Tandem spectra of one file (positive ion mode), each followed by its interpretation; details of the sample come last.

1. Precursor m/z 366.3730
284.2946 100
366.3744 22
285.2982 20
[M+H]+ of C24H47NO; a weak lead is N-cyclohexyloctadecanamide, CCCCCCCCCCCCCCCCCC(=O)NC1CCCCC1 or something close to it. RT = 429 s.
Assigned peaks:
- 366.3744 precursor
- 284.2946 C18H38NO+ (C6H10 lost)
Ranked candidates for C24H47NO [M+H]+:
- N-cyclohexyloctadecanamide, CCCCCCCCCCCCCCCCCC(=O)NC1CCCCC1, p=0.65
- none of these, p=0.35

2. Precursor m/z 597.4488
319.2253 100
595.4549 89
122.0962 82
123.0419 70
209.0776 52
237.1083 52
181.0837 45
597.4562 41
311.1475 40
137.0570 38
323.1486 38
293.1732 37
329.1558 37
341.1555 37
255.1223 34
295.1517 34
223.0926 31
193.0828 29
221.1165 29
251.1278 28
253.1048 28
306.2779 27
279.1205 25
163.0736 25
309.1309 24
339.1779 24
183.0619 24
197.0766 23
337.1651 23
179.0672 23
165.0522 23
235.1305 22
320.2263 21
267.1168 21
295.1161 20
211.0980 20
Small ions: 122.0962 C8H12N+. No confident formula. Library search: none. RT = 430 s

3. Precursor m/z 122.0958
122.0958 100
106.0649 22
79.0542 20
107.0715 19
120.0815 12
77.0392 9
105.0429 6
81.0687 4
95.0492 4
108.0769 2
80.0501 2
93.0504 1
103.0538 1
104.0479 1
C8H12N+; most likely C8H11N as [M+H]+. No structure assigned. A better scan would help confirm this. RT = 431 s.
Assigned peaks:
- 122.0958 precursor
- 106.0649 C7H8N+ (CH4 lost)
- 81.0687 C6H9+ (C2H3N lost)
- 80.0501 C5H6N+ (C3H6 lost)
- 79.0542 C6H7+ (C2H5N lost)
- 77.0392 C6H5+ (C2H7N lost)
Ranked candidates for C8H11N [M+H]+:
- 2,4,6-Trimethylpyridine, Cc1cc(C)nc(C)c1, p=0.28
- 2,3,6-trimethylpyridine, Cc1ccc(C)c(C)n1, p=0.03
- none of these, p=0.69

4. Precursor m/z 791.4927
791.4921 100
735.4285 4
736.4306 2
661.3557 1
Tentative composition C42H72NaO12+. A better scan would help confirm this. RT = 428 s.
Assigned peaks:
- 791.4921 precursor
- 735.4285 C38H64NaO12+ (C4H8 lost)
- 661.3557 C34H54NaO11+

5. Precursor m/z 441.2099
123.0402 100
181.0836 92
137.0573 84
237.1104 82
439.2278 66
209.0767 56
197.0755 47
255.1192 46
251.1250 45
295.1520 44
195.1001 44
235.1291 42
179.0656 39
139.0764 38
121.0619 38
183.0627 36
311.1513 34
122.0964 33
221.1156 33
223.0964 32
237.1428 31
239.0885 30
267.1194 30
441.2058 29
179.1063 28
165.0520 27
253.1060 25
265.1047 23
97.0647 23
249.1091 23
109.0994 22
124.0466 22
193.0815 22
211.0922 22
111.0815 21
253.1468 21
C20H34NaO9+; most likely C20H34O9 as [M+Na]+. No structure assigned. A better scan would help confirm this. RT = 432 s.
Assigned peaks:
- 441.2058 precursor
- 267.1194 C12H20NaO5+
- 265.1047 C12H18NaO5+
- 255.1192 C11H20NaO5+
- 253.1060 C13H17O5+
- 251.1250 C12H20NaO4+
- 249.1091 C12H18NaO4+
- 239.0885 C10H16NaO5+
- 237.1104 C13H17O4+
- 235.1291 C12H20NaO3+
- 223.0964 C12H15O4+
- 221.1156 C13H17O3+
- 211.0922 C9H16NaO4+
- 209.0767 C9H14NaO4+
- 195.1001 C11H15O3+
- 183.0627 C7H12NaO4+
- 181.0836 C8H14NaO3+
- 179.1063 C11H15O2+
- 165.0520 C7H10NaO3+
- 137.0573 C6H10NaO2+
- 121.0619 C6H10NaO+
- 97.0647 C6H9O+

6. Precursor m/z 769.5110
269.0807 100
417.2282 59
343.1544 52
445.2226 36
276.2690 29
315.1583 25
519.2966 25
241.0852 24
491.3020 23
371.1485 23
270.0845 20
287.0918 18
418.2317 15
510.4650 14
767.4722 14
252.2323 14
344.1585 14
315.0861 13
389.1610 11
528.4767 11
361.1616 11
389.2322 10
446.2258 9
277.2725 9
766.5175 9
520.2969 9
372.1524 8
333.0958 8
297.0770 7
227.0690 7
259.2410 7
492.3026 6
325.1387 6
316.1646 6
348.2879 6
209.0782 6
Tentative composition C42H73O12+. Another ion of the same compound would help confirm this. RT = 429 s.
Assigned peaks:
- 389.2322 C23H33O5+
- 371.1485 C21H23O6+
- 361.1616 C20H25O6+
- 343.1544 C20H23O5+
- 333.0958 C17H17O7+
- 315.1583 C19H23O4+
- 315.0861 C17H15O6+
- 287.0918 C16H15O5+
- 269.0807 C16H13O4+
- 259.2410 C19H31+
- 241.0852 C15H13O3+
- 227.0690 C14H11O3+

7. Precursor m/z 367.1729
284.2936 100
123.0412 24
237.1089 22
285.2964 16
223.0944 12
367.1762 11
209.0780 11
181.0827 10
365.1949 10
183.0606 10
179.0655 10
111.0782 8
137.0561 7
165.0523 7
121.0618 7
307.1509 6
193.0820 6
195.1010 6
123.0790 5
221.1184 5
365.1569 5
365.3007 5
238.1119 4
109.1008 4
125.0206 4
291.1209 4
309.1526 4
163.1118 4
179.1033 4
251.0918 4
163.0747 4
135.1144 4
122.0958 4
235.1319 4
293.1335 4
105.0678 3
Tentative composition C17H28NaO7+. This spectrum alone may not be enough to confirm it. Some main peaks are unassigned, so the spectrum may be mixed. RT = 433 s

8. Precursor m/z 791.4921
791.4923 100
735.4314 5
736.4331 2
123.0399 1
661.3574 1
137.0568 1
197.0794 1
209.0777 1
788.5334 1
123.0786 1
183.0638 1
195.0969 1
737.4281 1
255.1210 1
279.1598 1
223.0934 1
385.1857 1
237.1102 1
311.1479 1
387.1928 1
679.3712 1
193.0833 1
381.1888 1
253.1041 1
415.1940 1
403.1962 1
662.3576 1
Tentative composition C42H72NaO12+. RT = 430 s.
Assigned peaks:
- 791.4923 precursor
- 662.3576 C34H55NaO11+•
- 403.1962 C19H31O9+
- 385.1857 C19H29O8+
- 311.1479 C16H23O6+
- 255.1210 C13H19O5+
- 253.1041 C11H18NaO5+
- 237.1102 C13H17O4+
- 223.0934 C10H16NaO4+
- 209.0777 C9H14NaO4+
- 197.0794 C10H13O4+
- 193.0833 C9H14NaO3+
- 183.0638 C9H11O4+
- 137.0568 C6H10NaO2+

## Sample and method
Organism or sample type: Penicillium expansum
Mass spectrometer: impact HD
Preparation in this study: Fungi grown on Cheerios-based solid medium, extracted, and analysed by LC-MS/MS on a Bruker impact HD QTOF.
Material: fungal culture extract
Medium: Cheerios-based medium
Title: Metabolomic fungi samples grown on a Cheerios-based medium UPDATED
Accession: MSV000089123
